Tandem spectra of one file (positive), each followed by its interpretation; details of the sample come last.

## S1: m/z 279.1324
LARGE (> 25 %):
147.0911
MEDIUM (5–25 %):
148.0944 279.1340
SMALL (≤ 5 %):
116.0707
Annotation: Precursor loses C5H8O4 to 147.0911. [M+H]+ of C14H18N2O4, probably alpha-ribazole, Cc1cc2ncn(C3OC(CO)C(O)C3O)c2cc1C. Retention time: 1.2 min.
Possible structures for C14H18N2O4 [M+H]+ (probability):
  81% alpha-ribazole, Cc1cc2ncn(C3OC(CO)C(O)C3O)c2cc1C
  19% not listed

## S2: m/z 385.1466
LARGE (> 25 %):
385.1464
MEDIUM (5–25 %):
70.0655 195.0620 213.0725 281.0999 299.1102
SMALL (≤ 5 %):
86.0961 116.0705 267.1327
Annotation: Small ions: 116.0705 C5H10NO2+, 86.0961 C5H12N+, 70.0655 C4H8N+. Possible markers: 86.0961 (leucine or isoleucine immonium), 70.0655 (proline immonium). No confident formula. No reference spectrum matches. Retention time: 6.4 min.

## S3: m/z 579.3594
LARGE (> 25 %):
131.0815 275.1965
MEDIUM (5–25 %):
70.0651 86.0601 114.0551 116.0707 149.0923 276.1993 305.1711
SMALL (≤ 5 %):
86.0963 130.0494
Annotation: Small ions: 131.0815 C5H11N2O2+, 116.0707 C5H10NO2+, 114.0551 C5H8NO2+, 86.0601 C4H8NO+, 70.0651 C4H8N+. No confident formula. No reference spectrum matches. Retention time: 6.1 min.

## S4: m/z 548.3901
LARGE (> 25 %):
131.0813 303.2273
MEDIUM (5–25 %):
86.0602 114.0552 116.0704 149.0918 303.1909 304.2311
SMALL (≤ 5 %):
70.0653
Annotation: Small ions: 149.0918 C5H13N2O3+, 131.0813 C5H11N2O2+, 116.0704 C5H10NO2+, 114.0552 C5H8NO2+, 86.0602 C4H8NO+. Formula candidates: C27H54N3O8+ 0.28. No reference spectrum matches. Retention time: 7.6 min.

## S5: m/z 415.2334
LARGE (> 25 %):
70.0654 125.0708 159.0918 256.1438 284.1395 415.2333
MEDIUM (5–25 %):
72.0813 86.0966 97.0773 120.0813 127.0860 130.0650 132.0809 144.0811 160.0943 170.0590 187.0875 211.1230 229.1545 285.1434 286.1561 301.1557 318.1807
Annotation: Assigned ions: 284.1395 C16H18N3O2+, 256.1438 C15H18N3O+, 159.0918 C10H11N2+, 70.0654 C4H8N+. Tentatively CCC(C)C(NC(=O)C(Cc1c[nH]c2ccccc12)NC(=O)C1CCCN1)C(=O)O or a related isomer (C22H30N4O4, [M+H]+). Retention time: 5.5 min.
Possible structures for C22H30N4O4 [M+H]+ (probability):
  24% CCC(C)C(NC(=O)C(Cc1c[nH]c2ccccc12)NC(=O)C1CCCN1)C(=O)O
  12% CC(C)CC(NC(=O)C(Cc1c[nH]c2ccccc12)NC(=O)C1CCCN1)C(=O)O
  64% not listed

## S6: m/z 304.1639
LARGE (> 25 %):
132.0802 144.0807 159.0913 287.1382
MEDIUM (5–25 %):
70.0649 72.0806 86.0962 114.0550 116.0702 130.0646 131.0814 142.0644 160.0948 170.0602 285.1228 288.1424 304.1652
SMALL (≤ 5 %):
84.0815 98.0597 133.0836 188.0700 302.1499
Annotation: Precursor loses NH3 to 287.1382. Fragment formulas: 287.1382 C16H19N2O3+, 170.0602 C11H8NO+, 159.0913 C10H11N2+, 144.0807 C10H10N+, 132.0802 C9H10N+, 130.0646 C9H8N+. Likely tryptophylvaline, CC(C)C(NC(=O)C(N)Cc1c[nH]c2ccccc12)C(=O)O or a close isomer (C16H21N3O3, [M+H]+). Class: Carboxylic acids and derivatives. Retention time: 1.4 min.
Possible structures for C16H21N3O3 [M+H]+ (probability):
  72% tryptophylvaline, CC(C)C(NC(=O)C(N)Cc1c[nH]c2ccccc12)C(=O)O
  28% not listed

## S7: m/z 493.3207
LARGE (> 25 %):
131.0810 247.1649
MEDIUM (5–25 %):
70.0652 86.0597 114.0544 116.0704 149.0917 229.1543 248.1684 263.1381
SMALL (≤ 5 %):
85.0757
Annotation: The ion at 247.1649 would be the monomer if this is a proton-bound dimer. Small ions: 149.0917 C5H13N2O3+, 131.0810 C5H11N2O2+, 116.0704 C5H10NO2+, 114.0544 C5H8NO2+, 86.0597 C4H8NO+, 70.0652 C4H8N+. No confident formula. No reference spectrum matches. Retention time: 2.7 min.

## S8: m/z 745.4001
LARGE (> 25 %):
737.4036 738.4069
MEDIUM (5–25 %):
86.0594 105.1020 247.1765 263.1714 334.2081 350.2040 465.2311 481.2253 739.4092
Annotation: Small ions: 105.1020 C4H13N2O+, 86.0594 C4H8NO+. No confident formula. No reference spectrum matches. Retention time: 1.7 min.

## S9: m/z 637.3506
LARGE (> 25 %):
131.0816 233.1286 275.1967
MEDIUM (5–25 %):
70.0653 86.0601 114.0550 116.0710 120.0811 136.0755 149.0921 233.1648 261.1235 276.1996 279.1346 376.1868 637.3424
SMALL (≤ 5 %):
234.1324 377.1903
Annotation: Small ions: 120.0811 C8H10N+, 116.0710 C5H10NO2+, 114.0550 C5H8NO2+, 86.0601 C4H8NO+, 70.0653 C4H8N+. Possible markers: 70.0653 (proline immonium). No confident formula. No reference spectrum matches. Retention time: 5.8 min.

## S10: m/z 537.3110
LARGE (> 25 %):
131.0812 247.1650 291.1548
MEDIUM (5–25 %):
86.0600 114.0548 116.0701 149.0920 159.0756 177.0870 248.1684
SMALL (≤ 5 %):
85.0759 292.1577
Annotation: Small ions: 149.0920 C5H13N2O3+, 131.0812 C5H11N2O2+, 116.0701 C5H10NO2+, 114.0548 C5H8NO2+, 86.0600 C4H8NO+. Formula candidates: C23H45N4O10+ 0.11. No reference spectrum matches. Retention time: 2.8 min.

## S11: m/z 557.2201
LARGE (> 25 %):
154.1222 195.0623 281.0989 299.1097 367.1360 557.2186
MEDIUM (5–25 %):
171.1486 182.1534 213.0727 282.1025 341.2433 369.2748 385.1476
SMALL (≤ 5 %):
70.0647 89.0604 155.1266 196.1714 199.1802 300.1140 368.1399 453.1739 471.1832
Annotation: [M+Na]+ of C24H38O13, probably CC(O)CC(=O)OC(C)CC(=O)OC(C)CC(=O)OC(C)CC(=O)OC(C)CC(=O)OC(C)CC(=O)O. Class: Carboxylic acids and derivatives. Retention time: 8.2 min.
Possible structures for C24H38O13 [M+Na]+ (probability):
  76% CC(O)CC(=O)OC(C)CC(=O)OC(C)CC(=O)OC(C)CC(=O)OC(C)CC(=O)OC(C)CC(=O)O
  24% not listed

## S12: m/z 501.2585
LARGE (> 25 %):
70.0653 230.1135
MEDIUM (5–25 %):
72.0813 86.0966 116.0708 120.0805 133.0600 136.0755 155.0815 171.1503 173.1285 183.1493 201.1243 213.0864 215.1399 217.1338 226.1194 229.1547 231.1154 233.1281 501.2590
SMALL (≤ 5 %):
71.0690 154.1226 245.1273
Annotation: Small ions: 171.1503 C9H19N2O+, 120.0805 C8H10N+, 116.0708 C5H10NO2+, 86.0966 C5H12N+, 72.0813 C4H10N+, 70.0653 C4H8N+. Possible markers: 86.0966 (leucine or isoleucine immonium), 70.0653 (proline immonium). Formula candidates: C27H37N2O7+ 0.16. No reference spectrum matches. Retention time: 6.0 min.

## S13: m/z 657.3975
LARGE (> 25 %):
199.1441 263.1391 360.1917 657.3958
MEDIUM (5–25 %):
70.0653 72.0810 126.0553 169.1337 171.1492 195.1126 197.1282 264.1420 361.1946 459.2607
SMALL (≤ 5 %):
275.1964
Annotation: Likely CC(C)C(N)C(=O)NC(C(=O)NC(C(=O)N1CCCC1C(=O)N1CCCC1C(=O)NC(Cc1ccccc1)C(=O)O)C(C)C)C(C)C or a close isomer (C34H52N6O7, [M+H]+). Class: Polypeptides. Retention time: 6.0 min.
Possible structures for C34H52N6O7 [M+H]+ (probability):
  71% CC(C)C(N)C(=O)NC(C(=O)NC(C(=O)N1CCCC1C(=O)N1CCCC1C(=O)NC(Cc1ccccc1)C(=O)O)C(C)C)C(C)C
  29% not listed

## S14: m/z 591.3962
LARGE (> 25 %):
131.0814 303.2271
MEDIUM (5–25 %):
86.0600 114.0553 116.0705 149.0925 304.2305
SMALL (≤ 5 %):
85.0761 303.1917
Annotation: Small ions: 131.0814 C5H11N2O2+, 116.0705 C5H10NO2+, 114.0553 C5H8NO2+, 86.0600 C4H8NO+. No confident formula. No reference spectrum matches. Retention time: 7.6 min.

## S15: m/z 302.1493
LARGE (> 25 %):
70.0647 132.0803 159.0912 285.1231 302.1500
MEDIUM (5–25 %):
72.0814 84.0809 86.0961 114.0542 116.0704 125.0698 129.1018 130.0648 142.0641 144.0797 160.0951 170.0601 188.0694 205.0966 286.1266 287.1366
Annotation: Precursor loses NH3 to 285.1231. Fragment formulas: 285.1231 C16H17N2O3+, 159.0912 C10H11N2+, 132.0803 C9H10N+, 130.0648 C9H8N+, 116.0704 C5H10NO2+, 70.0647 C4H8N+. Likely trp-pro, NC(Cc1c[nH]c2ccccc12)C(=O)N1CCCC1C(=O)O or a close isomer (C16H19N3O3, [M+H]+). Class: Carboxylic acids and derivatives. Retention time: 1.3 min.
Possible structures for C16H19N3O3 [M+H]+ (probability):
  82% trp-pro, NC(Cc1c[nH]c2ccccc12)C(=O)N1CCCC1C(=O)O
  18% not listed

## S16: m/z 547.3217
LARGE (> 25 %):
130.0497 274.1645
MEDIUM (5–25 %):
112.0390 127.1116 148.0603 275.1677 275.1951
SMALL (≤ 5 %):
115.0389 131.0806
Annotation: Ion formula probably C26H47N2O10+. Retention time: 6.7 min.

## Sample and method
Organism or sample type: Burkholderia cenocepacia
Mass spectrometer: impact II
Method: positive mode, impact II
Strain: K56-2
Genotype: wild type
Extract: C18 SPE
Medium: M9 minimal medium
Data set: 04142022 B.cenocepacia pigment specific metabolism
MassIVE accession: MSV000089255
